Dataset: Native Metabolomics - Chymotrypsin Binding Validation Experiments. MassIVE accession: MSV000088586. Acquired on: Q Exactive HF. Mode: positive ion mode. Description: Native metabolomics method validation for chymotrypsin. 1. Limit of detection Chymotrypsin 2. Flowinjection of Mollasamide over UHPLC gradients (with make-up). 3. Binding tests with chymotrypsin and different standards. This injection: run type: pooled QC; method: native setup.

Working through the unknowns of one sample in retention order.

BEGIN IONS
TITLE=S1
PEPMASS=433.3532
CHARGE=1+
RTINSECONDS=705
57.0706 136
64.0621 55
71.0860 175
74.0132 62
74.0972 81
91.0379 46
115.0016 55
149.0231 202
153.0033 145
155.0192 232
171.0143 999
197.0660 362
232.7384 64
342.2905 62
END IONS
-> Low-mass fragments fit 74.0972 C4H12N+, 71.0860 C5H11+.

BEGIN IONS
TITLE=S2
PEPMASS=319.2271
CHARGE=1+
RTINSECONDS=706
57.0707 127 C4H9+
69.0707 97 C5H9+
81.0705 132 C6H9+
89.0602 80
95.0860 116 C7H11+
107.0862 82 C8H11+
109.1018 135 C8H13+
145.0643 82
147.1172 150 C11H15+
149.0963 158 C10H13O+
155.0606 161
165.1275 228 C11H17O+
191.1429 186 C13H19O+
217.1596 160 C15H21O+
219.8106 210
255.2107 451
273.2210 174
319.2271 999 C20H31O3+ precursor
END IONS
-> Likely formula C20H30O3 ([M+H]+, ion C20H31O3+). Confidence 0.77.
Structure candidates for C20H30O3 [M+H]+, most likely first: Isosteviol, CC12CCC3C(CCC4C(C)(C(=O)O)CCCC34C)(CC1=O)C2 35%; Steviol, C=C1CC23CCC4C(C)(C(=O)O)CCCC4(C)C2CCC1(O)C3 18%; C=CC1(C)CCC2C(=C(O)CC3C(C)(C(=O)O)CCCC23C)C1 9%; 7alpha-Hydroxykaur-16-en-19-oic acid, C=C1CC23CC1CCC2C1(C)CCCC(C)(C(=O)O)C1CC3O 4%; CC(C)C1=CC2=C(O)CC3C(C)(C(=O)O)CCCC3(C)C2CC1 4%; something else 30%

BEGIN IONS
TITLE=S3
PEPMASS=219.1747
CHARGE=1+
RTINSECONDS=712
57.0706 207 C4H9+
69.0706 45 C5H9+
81.0705 31 C6H9+
93.0705 62 C7H9+
95.0859 66 C7H11+
107.0863 44 C8H11+
109.1018 31 C8H13+
121.0650 50 C8H9O+ loss of C7H14
121.1017 110 C9H13+ loss of C6H10O
123.0250 31
135.0809 90 C9H11O+ loss of C6H12
135.1171 48 C10H15+ loss of C5H8O
137.0962 59 C9H13O+ loss of C6H10
141.0009 37
149.1328 46 C11H17+ loss of C4H6O
163.1119 62 C11H15O+ loss of C4H8
203.1428 106
219.1747 999 C15H23O+ precursor
END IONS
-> Likely formula C15H22O ([M+H]+, ion C15H23O+). Confidence 0.70.

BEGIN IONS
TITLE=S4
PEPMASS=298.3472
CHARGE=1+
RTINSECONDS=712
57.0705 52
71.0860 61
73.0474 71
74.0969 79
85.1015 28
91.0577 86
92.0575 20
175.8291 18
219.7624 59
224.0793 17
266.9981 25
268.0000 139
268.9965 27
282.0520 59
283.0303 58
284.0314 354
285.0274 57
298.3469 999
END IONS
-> Best ion formula, uncertain: C20H44N+. This spectrum alone may not be enough to confirm it.

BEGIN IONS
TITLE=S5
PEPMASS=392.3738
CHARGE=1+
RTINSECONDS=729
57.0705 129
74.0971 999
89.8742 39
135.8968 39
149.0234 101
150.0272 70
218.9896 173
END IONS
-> Low-mass fragments fit 74.0971 C4H12N+, 57.0705 C4H9+.

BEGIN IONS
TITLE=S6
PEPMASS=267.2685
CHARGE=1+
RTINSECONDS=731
55.0550 251 C4H7+
57.0707 271 C4H9+
67.0550 372 C5H7+
69.0706 418 C5H9+
71.0498 215 C4H7O+
71.0861 192 C5H11+
81.0705 635 C6H9+
83.0862 546 C6H11+
85.1016 138 C6H13+
95.0861 999 C7H11+
97.1016 285 C7H13+
98.9846 126
109.1016 542 C8H13+
123.1171 165 C9H15+
169.1015 289
197.1323 113
211.1486 403
225.1635 191
END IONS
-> Tentatively the lipid FOH 18:2 (C18H34O, [M+H]+). Confidence 0.52.

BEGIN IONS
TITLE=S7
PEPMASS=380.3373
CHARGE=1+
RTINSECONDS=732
57.0707 335 C4H9+
71.0863 319 C5H11+
74.0969 95
85.1017 141 C6H13+
89.0603 999
133.0863 304
151.0963 60 C6H15O4+
195.1231 140 C8H19O5+
224.2509 88
238.1408 40
261.8904 40
END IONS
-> [M+NH4]+ of C20H42O5; probably 3,6,9,12-Tetraoxatetracosan-1-ol, CCCCCCCCCCCCOCCOCCOCCOCCO or a near isomer. Confidence 0.80.
Structure candidates for C20H42O5 [M+NH4]+, most likely first: 3,6,9,12-Tetraoxatetracosan-1-ol, CCCCCCCCCCCCOCCOCCOCCOCCO 80%; 2-[2-[2-[2-(5-methylundecoxy)ethoxy]ethoxy]ethoxy]ethanol, CCCCCCC(C)CCCCOCCOCCOCCOCCO 5%; something else 15%

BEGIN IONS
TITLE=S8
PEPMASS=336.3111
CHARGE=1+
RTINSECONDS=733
55.0550 135 C4H7+
57.0706 446 C4H9+
67.0551 234 C5H7+
69.0707 239 C5H9+
71.0864 383 C5H11+
81.0706 310 C6H9+
83.0862 240 C6H11+
85.1019 224 C6H13+
89.0603 999
95.0864 317 C7H11+
97.1018 198 C7H13+
109.1017 219 C8H13+
121.1011 97 C9H13+
133.0862 170
151.0963 313 C6H15O4+
218.8087 252
303.3254 108
319.3001 84
END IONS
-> [M+NH4]+ of C18H38O4; probably Triethylene Glycol Monododecyl Ether, CCCCCCCCCCCCOCCOCCOCCO or a near isomer. This scan alone may not settle the call. Confidence 0.73.
Structure candidates for C18H38O4 [M+NH4]+, most likely first: Triethylene Glycol Monododecyl Ether, CCCCCCCCCCCCOCCOCCOCCO 73%; 2-[2-[2-(10-methylundecoxy)ethoxy]ethoxy]ethanol, CC(C)CCCCCCCCCOCCOCCOCCO 3%; something else 24%

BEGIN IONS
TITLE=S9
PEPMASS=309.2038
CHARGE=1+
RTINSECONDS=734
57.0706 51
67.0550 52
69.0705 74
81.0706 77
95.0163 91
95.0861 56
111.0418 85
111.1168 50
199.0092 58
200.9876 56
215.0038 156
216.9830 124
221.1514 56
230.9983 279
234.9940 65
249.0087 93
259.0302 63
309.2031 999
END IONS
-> Best ion formula, uncertain: C16H30NaO4+.

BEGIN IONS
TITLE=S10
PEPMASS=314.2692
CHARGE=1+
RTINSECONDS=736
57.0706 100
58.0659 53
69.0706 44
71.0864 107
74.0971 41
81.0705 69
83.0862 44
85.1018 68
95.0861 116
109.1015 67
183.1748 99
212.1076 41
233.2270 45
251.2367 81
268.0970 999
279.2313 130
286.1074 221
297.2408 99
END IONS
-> Likely formula C18H32O3 ([M+NH4]+, ion C18H36NO3+). Some main peaks are unassigned, so the spectrum may be mixed.

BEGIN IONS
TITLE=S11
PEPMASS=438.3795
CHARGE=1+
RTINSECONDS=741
57.0706 73 C4H9+
71.0862 41 C5H11+
74.0972 79
85.1018 49 C6H13+
89.0604 999
105.0039 35
133.0864 435
151.0963 49 C6H15O4+
177.1121 84
195.1234 39
239.1485 204
END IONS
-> Likely formula C23H48O6 ([M+NH4]+, ion C23H52NO6+). Confidence 0.89.
Structure candidates for C23H48O6 [M+NH4]+, most likely first: 2-[2-[2-[2-(2-tridecoxyethoxy)ethoxy]ethoxy]ethoxy]ethanol, CCCCCCCCCCCCCOCCOCCOCCOCCOCCO 13%; CCCCCCCCCCCC(C)OCCOCCOCCOCCOCCO (in silico) 8%; CCCCCCCC(CCCCC)OCCOCCOCCOCCOCCO 3%; something else 76%

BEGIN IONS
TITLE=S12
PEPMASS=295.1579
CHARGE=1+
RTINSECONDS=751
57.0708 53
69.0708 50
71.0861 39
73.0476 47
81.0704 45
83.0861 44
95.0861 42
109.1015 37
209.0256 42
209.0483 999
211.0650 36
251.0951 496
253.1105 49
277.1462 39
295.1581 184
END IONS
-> Tentative formulas, best first: C13H27O5S+ 0.27; C16H24ClN2O+ 0.10.

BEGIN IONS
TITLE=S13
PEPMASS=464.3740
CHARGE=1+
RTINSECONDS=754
55.8912 37
57.0708 112 C4H9+
63.9908 34
74.0972 999 C4H12N+
162.9859 43
217.0628 244
303.3079 47
303.3411 46
303.7912 47
373.7889 36
375.0249 37
END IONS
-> Best ion formula, uncertain: C28H50NO4+. Confidence 0.76.

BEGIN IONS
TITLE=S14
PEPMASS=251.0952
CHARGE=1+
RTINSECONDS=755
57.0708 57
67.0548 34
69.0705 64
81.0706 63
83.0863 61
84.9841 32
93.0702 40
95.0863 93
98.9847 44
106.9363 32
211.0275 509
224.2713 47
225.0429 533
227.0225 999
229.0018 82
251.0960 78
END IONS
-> Low-mass fragments fit 95.0863 C7H11+, 83.0863 C6H11+, 81.0706 C6H9+, 69.0705 C5H9+.

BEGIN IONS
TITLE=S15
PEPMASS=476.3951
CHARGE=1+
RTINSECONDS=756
57.0707 100 C4H9+
74.0971 999 C4H12N+
83.0600 33
89.0608 42
107.0496 75 C7H7O+
161.8503 39
303.3412 54
313.2718 59
END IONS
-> Best ion formula, uncertain: C26H54NO6+. Another ion of the same compound would help confirm this. Confidence 0.52.

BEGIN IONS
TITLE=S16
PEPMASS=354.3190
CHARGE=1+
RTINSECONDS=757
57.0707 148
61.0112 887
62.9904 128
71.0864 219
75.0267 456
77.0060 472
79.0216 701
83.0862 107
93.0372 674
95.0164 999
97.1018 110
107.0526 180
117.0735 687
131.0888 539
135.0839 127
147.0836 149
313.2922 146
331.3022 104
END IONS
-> Low-mass fragments fit 97.1018 C7H13+, 83.0862 C6H11+.

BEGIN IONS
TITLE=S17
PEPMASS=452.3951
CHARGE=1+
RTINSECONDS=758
52.9902 55
57.0709 56 C4H9+
60.0182 60
74.0971 130
89.0604 999
133.0864 517
144.8905 56
239.1499 215 C10H23O6+
382.8755 70
404.0016 67
END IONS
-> [M+NH4]+ of C24H50O6; probably CCCCCCCCCCCCCCOCCOCCOCCOCCOCCO or a near isomer. Confidence 0.72.
Structure candidates for C24H50O6 [M+NH4]+, most likely first: CCCCCCCCCCCCCCOCCOCCOCCOCCOCCO 72%; something else 28%

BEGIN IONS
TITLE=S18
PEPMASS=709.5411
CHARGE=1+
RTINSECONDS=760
59.0497 147 C3H7O+
69.0705 271 C5H9+
74.0971 68
83.0859 94 C6H11+
95.0859 64 C7H11+
109.1016 138 C8H13+
125.1327 289 C9H17+
133.0855 66
135.1168 581 C10H15+
149.1324 122 C11H17+
163.1470 98
177.1637 221 C13H21+
189.1642 128 C14H21+
259.2418 999
405.3000 381
419.1349 64
427.1724 62
680.6551 59
END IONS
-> Best ion formula, uncertain: C45H73O6+. Confidence 0.66.

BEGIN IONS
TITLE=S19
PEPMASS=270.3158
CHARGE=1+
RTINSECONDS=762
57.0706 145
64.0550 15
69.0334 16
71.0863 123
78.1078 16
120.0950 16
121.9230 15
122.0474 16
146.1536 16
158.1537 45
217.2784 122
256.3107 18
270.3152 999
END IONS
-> Composition C18H40N+; not identified further.

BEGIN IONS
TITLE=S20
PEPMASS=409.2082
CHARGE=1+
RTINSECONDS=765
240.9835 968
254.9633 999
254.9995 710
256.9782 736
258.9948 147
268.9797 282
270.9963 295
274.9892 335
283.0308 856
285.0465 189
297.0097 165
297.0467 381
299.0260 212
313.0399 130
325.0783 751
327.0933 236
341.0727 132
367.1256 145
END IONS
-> Unassigned.

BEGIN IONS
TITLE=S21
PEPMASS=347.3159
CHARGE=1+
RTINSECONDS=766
57.0707 349 C4H9+
69.0709 41 C5H9+
71.0862 315 C5H11+
74.0973 42
85.1016 222 C6H13+
89.0603 999
95.0859 38
107.0705 47 C4H11O3+
133.0865 82
151.0969 117 C6H15O4+
174.1274 253
222.8987 62
END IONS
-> Tentatively 2-[2-(2-tetradecoxyethoxy)ethoxy]ethanol, CCCCCCCCCCCCCCOCCOCCOCCO or a related isomer (C20H42O4, [M+H]+). Confidence 0.70.
Structure candidates for C20H42O4 [M+H]+, most likely first: 2-[2-(2-tetradecoxyethoxy)ethoxy]ethanol, CCCCCCCCCCCCCCOCCOCCOCCO 70%; something else 30%

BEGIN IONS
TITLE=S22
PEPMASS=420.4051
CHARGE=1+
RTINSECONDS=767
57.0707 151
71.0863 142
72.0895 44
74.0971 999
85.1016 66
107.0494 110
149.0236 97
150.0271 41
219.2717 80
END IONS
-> Low-mass fragments fit 149.0236 C8H5O3+, 107.0494 C7H7O+, 85.1016 C6H13+, 74.0971 C4H12N+, 71.0863 C5H11+.

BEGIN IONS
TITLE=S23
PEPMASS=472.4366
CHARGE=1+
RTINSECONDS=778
57.0707 116 C4H9+
74.0971 999 C4H12N+
81.8847 36
224.2799 52
END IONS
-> Best ion formula, uncertain: C28H58NO4+. Confidence 0.75.

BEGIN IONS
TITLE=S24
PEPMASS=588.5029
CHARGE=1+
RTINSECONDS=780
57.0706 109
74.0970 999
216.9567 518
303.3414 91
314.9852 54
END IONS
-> Low-mass fragments fit 74.0970 C4H12N+, 57.0706 C4H9+.

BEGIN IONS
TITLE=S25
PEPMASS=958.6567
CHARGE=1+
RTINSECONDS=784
131.0859 375 C10H11+
159.1165 52 C12H15+
173.1328 999 C13H17+
185.1322 101
218.1055 127
255.2111 104 C19H27+
303.3434 41
641.4197 62
END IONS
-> Best ion formula, uncertain: C62H88NO7+. Confidence 0.66.
Structure candidates for C62H84O7 [M+NH4]+, most likely first: CC(C)c1ccc2c(c1)CCC1C(C)(C(=O)OCC(CO)(COC(=O)C3(C)CCCC4(C)c5ccccc5CCC34)COC(=O)C3(C)CCCC4(C)c5ccc(C(C)C)cc5CCC34)CCCC21C (in silico) 13%; something else 87%
